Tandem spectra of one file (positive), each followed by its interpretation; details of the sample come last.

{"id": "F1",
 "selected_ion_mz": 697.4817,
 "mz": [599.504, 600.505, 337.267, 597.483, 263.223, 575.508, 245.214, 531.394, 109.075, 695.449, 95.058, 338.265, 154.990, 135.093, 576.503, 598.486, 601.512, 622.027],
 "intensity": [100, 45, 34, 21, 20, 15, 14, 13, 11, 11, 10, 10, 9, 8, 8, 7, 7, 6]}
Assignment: Likely formula C39H69O8P ([M+H]+, ion C39H70O8P+). tR 6.7 min.

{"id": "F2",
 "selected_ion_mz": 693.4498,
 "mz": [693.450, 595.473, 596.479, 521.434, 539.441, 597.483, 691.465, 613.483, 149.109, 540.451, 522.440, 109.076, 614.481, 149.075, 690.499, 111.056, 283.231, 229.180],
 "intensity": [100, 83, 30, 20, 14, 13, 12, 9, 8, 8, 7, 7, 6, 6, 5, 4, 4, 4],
 "ion": ["precursor", "C39H63O4+ loss of H3PO4", "", "", "", "", "", "C39H65O5+ loss of HPO3", "", "", "", "", "", "", "", "", "", "C13H25O3+"]}
Assignment: Likely formula C39H65O8P ([M+H]+, ion C39H66O8P+). This scan alone may not settle the call. tR 5.9 min.

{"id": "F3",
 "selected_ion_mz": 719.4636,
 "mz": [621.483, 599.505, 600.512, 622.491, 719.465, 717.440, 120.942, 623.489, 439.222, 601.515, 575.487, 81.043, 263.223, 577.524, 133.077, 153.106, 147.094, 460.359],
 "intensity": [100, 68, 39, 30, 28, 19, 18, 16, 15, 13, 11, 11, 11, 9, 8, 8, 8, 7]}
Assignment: Best ion formula, uncertain: C39H69NaO8P+. tR 6.6 min.

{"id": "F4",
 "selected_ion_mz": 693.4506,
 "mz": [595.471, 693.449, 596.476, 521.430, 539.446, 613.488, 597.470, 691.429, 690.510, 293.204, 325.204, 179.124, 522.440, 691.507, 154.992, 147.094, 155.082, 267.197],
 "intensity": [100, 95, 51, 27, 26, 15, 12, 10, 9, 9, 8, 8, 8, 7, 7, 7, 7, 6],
 "ion": ["C39H63O4+ loss of H3PO4", "precursor", "", "", "", "", "", "", "", "", "", "", "", "", "", "", "", "C16H27O3+"]}
Assignment: Likely formula C39H65O8P ([M+H]+, ion C39H66O8P+). This scan alone may not settle the call. tR 6.0 min.

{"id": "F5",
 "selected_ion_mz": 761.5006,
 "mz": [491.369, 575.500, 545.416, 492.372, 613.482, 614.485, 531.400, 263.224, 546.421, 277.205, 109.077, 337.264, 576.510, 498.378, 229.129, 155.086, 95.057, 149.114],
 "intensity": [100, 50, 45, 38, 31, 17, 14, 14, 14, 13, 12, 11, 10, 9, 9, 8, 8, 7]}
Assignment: Low-mass fragments fit 155.086 C12H11+, 109.077 C6H9N2+. tR 6.2 min.

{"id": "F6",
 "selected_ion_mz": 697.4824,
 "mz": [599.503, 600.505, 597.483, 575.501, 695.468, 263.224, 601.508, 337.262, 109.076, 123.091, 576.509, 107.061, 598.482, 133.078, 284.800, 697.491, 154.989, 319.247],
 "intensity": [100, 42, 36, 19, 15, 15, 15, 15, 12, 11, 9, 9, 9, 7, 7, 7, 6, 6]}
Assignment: Likely formula C39H69O8P ([M+H]+, ion C39H70O8P+). tR 6.8 min.

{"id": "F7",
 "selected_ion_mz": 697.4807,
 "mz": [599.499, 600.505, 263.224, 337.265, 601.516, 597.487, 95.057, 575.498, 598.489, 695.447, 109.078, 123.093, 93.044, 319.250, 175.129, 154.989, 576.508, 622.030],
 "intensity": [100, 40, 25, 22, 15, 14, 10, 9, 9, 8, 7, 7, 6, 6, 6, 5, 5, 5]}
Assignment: Ion formula C39H70O8P+; adduct and structure open. tR 6.7 min.

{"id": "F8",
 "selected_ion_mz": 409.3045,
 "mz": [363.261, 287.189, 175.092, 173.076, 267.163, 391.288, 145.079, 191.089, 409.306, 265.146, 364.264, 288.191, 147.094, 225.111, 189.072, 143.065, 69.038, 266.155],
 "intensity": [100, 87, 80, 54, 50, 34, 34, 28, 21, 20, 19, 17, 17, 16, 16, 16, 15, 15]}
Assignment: Neutral losses: C2H6O to 363.261. tR 5.8 min.

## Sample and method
Organism: Clavariadelphus truncatus
Acquired on: impact HD
Study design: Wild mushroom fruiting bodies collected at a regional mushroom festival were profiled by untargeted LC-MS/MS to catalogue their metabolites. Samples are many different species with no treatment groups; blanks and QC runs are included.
This injection: setting: wild collected, mushroom festival, rural; material: mushroom fruiting body tissue; extract: methanol
Project: Mount Pisgah Mushrooms 2019 Samples
